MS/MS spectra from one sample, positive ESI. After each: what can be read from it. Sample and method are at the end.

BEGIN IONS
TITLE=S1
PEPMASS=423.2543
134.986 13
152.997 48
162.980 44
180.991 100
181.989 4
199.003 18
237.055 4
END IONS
[M+H]+ of C20H39O7P; best candidate, uncertain: dibutyl 2-dibutoxyphosphorylbutanedioate, CCCCOC(=O)CC(C(=O)OCCCC)P(=O)(OCCCC)OCCCC. This scan alone may not settle the call. RT = 10.8 min.
Peak assignments: 180.991 = C4H6O6P+; 162.980 = C4H4O5P+; 152.997 = C3H6O5P+; 134.986 = C3H4O4P+
Structure candidates for C20H39O7P [M+H]+, most likely first: dibutyl 2-dibutoxyphosphorylbutanedioate, CCCCOC(=O)CC(C(=O)OCCCC)P(=O)(OCCCC)OCCCC: 58%; not listed: 42%

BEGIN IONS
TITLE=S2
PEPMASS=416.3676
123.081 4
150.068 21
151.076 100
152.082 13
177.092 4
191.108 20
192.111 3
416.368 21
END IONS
Candidate ion formulas, none certain: C24H51NO2P+ (score 0.39, explains 79%). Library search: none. RT = 10.4 min

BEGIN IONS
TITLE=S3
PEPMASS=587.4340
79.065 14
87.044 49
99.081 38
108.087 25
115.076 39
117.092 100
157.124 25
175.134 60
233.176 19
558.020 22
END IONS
Fragments with one fitting formula: 87.044 C4H7O2+. No confident formula. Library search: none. RT = 10.5 min

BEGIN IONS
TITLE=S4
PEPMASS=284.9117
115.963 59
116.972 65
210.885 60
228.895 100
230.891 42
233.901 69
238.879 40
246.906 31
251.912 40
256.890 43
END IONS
Reads as inorganic or metal-containing ion. RT = 12.0 min

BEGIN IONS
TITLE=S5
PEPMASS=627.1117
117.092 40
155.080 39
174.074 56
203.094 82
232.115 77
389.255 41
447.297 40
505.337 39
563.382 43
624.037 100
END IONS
No confident formula. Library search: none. RT = 10.7 min

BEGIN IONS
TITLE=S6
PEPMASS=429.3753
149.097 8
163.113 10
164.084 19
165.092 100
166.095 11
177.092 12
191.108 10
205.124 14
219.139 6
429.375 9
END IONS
Likely formula C29H48O2 ([M+H]+, ion C29H49O2+). Class: Prenol lipids. RT = 10.6 min.
Peak assignments: 429.375 = precursor; 219.139 = C14H19O2+; 205.124 = C13H17O2+; 191.108 = C12H15O2+; 177.092 = C11H13O2+; 165.092 = C10H13O2+; 163.113 = C11H15O+; 149.097 = C10H13O+
Structure candidates for C29H48O2 [M+H]+, most likely first: C=C(C)CCCC(C)CCCC(C)CCCC1(C)CCc2c(C)c(O)c(C)c(C)c2O1: 30%; C=C(C)C(CCC(C)CCCC(C)C)CCC1(C)CCc2c(C)c(O)c(C)c(C)c2O1: 3%; not listed: 67%

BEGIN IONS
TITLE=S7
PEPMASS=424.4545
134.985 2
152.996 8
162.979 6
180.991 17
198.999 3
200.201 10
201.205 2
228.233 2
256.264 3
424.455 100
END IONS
Composition C28H58NO+; not identified further. This scan alone may not settle the call. RT = 10.9 min

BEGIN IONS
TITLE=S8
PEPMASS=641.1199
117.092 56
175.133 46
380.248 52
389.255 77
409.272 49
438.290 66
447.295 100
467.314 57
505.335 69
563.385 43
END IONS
No confident formula. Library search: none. RT = 10.9 min

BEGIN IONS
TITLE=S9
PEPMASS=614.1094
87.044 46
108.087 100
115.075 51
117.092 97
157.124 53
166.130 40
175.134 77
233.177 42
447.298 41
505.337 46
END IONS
Fragments with one fitting formula: 157.124 C9H17O2+, 87.044 C4H7O2+. No confident formula. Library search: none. RT = 10.7 min

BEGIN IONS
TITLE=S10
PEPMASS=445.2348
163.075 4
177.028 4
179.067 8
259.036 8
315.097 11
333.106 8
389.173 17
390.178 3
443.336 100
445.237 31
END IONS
Ion formula probably C20H39NaO7P+. Some main peaks are unassigned, so the spectrum may be mixed. RT = 11.0 min

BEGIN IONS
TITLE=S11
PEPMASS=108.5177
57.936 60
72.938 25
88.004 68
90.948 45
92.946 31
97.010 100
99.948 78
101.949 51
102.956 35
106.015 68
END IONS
Reads as inorganic or metal-containing ion. This scan alone may not settle the call. RT = 12.2 min

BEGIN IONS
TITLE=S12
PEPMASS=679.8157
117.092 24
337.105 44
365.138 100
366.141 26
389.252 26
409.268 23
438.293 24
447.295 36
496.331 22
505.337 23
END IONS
No confident formula. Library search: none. RT = 11.5 min

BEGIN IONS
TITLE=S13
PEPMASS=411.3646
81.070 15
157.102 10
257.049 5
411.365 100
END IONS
Ion formula probably C29H47O+. RT = 10.2 min.
Peak assignments: 411.365 = precursor; 157.102 = C12H13+; 81.070 = C6H9+
Structure candidates for C29H46O [M+H]+, most likely first: Calysterol, CC(C)C1=C(CC(C)C2CCC3C4CC=C5CC(O)CCC5(C)C4CCC23C)C1C: 11%; CCC(CCC(C)C1CCC2C3CC(=O)C4=CC=CCC4(C)C3CCC12C)C(C)C: 4%; not listed: 85%

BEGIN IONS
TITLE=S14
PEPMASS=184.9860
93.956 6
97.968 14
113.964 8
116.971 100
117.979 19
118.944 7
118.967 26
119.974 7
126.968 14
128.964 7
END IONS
Reads as inorganic or metal-containing ion. RT = 12.3 min

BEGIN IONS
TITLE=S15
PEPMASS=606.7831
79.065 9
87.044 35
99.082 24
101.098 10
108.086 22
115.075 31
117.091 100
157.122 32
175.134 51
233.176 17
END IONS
Fragments with one fitting formula: 101.098 C6H13O+, 87.044 C4H7O2+. No confident formula. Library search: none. RT = 10.7 min

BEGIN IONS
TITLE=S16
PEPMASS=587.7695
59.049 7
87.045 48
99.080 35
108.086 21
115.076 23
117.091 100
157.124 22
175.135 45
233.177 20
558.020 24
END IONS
Fragments with one fitting formula: 87.045 C4H7O2+, 59.049 C3H7O+. No confident formula. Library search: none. RT = 10.5 min

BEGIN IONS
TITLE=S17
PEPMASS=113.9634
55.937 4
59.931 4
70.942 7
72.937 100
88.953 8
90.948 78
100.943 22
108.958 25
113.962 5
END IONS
Reads as inorganic or metal-containing ion. RT = 12.4 min

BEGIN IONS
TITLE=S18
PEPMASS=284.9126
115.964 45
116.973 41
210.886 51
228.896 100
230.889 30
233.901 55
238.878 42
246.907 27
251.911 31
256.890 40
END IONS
Reads as inorganic or metal-containing ion. RT = 11.5 min

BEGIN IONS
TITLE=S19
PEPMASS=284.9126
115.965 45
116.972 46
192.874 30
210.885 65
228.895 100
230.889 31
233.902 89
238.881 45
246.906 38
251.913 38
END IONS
Reads as inorganic or metal-containing ion. RT = 10.9 min

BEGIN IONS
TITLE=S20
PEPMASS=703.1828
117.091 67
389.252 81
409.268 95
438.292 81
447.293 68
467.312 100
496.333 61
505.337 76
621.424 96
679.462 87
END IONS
No confident formula. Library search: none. RT = 11.8 min

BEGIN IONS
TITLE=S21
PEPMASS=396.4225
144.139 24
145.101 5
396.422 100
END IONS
Likely N-octadecyloctanamide, CCCCCCCCCCCCCCCCCCNC(=O)CCCCCCC or a close isomer (C26H53NO, [M+H]+). Class: Fatty Acyls. This scan alone may not settle the call. RT = 10.4 min.
Peak assignments: 396.422 = precursor; 144.139 = C8H18NO+
Structure candidates for C26H53NO [M+H]+, most likely first: N-octadecyloctanamide, CCCCCCCCCCCCCCCCCCNC(=O)CCCCCCC: 72%; not listed: 28%

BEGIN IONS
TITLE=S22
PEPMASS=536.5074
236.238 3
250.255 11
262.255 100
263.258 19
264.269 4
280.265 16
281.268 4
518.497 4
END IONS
Tentatively the lipid Cer 34:2;O2 (C34H65NO3, [M+H]+). RT = 10.3 min.
Peak assignments: 280.265 = C18H34NO+; 264.269 = C18H34N+; 262.255 = C18H32N+; 250.255 = C17H32N+

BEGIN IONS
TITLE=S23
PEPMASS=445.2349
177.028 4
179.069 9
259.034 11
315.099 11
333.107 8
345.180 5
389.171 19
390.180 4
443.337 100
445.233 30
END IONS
Ion formula probably C20H39NaO7P+. Some main peaks are unassigned, so the spectrum may be mixed. RT = 11.7 min

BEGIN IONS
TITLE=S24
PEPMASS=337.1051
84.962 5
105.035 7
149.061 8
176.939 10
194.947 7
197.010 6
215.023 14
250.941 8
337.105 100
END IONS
Ion formula probably C18H18NaO5+. This scan alone may not settle the call. RT = 12.3 min

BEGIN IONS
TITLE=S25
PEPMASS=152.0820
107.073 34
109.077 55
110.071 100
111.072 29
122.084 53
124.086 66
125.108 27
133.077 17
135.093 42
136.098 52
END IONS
Likely formula C7H9N3O ([M+H]+, ion C7H10N3O+). RT = 12.1 min

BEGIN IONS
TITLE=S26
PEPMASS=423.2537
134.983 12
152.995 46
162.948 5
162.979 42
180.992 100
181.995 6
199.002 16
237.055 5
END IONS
Likely formula C20H39O7P ([M+H]+, ion C20H40O7P+). This scan alone may not settle the call. RT = 10.2 min.
Peak assignments: 237.055 = C8H14O6P+; 180.992 = C4H6O6P+; 162.979 = C4H4O5P+; 152.995 = C3H6O5P+
Structure candidates for C20H39O7P [M+H]+, most likely first: dibutyl 2-dibutoxyphosphorylbutanedioate, CCCCOC(=O)CC(C(=O)OCCCC)P(=O)(OCCCC)OCCCC: 30%; (1,4-dioctoxy-1,4-dioxobutan-2-yl)phosphonic acid, CCCCCCCCOC(=O)CC(C(=O)OCCCCCCCC)P(=O)(O)O: 11%; not listed: 59%

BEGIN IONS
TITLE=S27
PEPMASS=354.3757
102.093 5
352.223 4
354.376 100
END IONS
Likely formula C23H47NO ([M+H]+, ion C23H48NO+). Class: Fatty Acyls. This scan alone may not settle the call. RT = 10.1 min.
Peak assignments: 354.376 = precursor; 102.093 = C5H12NO+
Structure candidates for C23H47NO [M+H]+, most likely first: N-undecyldodecanamide, CCCCCCCCCCCNC(=O)CCCCCCCCCCC: 6%; N-methyldocosanamide, CCCCCCCCCCCCCCCCCCCCCC(=O)NC: 5%; not listed: 89%

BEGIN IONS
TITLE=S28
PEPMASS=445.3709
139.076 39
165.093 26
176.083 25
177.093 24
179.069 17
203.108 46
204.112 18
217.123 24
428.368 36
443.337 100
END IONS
Likely formula C29H48O3 ([M+H]+, ion C29H49O3+). Class: Prenol lipids. This scan alone may not settle the call. RT = 10.2 min.
Peak assignments: 217.123 = C14H17O2+; 203.108 = C13H15O2+; 177.093 = C11H13O2+; 165.093 = C10H13O2+; 139.076 = C8H11O2+
Structure candidates for C29H48O3 [M+H]+, most likely first: Cc1c(C)c2c(c(C)c1O)CCC(C)(CCCC(C)CCCC(C)CCCC(C)C=O)O2 (in silico): 6%; Cc1c(C)c2c(c(C)c1O)CC(=O)C(C)(CCCC(C)CCCC(C)CCCC(C)C)O2: 3%; Cc1c(C)c2c(c(C)c1O)CCC(C)(CCCC(C)CCCC(C)CCCC1(C)CO1)O2 (in silico): 3%; not listed: 88%

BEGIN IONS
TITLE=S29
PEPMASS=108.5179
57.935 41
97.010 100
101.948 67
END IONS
Reads as inorganic or metal-containing ion. This scan alone may not settle the call. RT = 12.2 min

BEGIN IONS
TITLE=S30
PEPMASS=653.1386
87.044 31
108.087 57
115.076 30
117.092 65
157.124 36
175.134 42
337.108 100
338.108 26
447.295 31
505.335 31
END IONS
Fragments with one fitting formula: 87.044 C4H7O2+. No confident formula. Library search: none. RT = 11.2 min

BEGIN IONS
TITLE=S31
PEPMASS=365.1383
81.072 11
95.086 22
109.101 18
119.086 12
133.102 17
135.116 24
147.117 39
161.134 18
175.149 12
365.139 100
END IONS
Ion formula probably C20H22NaO5+. RT = 10.5 min.
Peak assignments: 365.139 = precursor; 175.149 = C13H19+; 161.134 = C12H17+; 147.117 = C11H15+; 133.102 = C10H13+; 119.086 = C9H11+; 109.101 = C8H13+; 95.086 = C7H11+
Structure candidates for C20H22O5 [M+Na]+, most likely first: Di(propylene glycol) dibenzoate, CC(COCC(C)OC(=O)c1ccccc1)OC(=O)c1ccccc1: 14%; (5-benzoyloxy-3-hydroxy-3-methylpentyl) benzoate, CC(O)(CCOC(=O)c1ccccc1)CCOC(=O)c1ccccc1: 4%; not listed: 82%

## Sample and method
Organism or sample type: Homo sapiens
Mass spectrometer: maXis
Study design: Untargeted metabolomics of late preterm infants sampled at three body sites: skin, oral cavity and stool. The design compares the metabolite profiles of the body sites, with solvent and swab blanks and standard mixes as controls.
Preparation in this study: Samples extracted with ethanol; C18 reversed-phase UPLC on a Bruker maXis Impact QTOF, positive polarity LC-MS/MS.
Material: feces
Method: C18 RP-UPLC maXis Impact positive mode
Clinical group: healthy late preterm infant
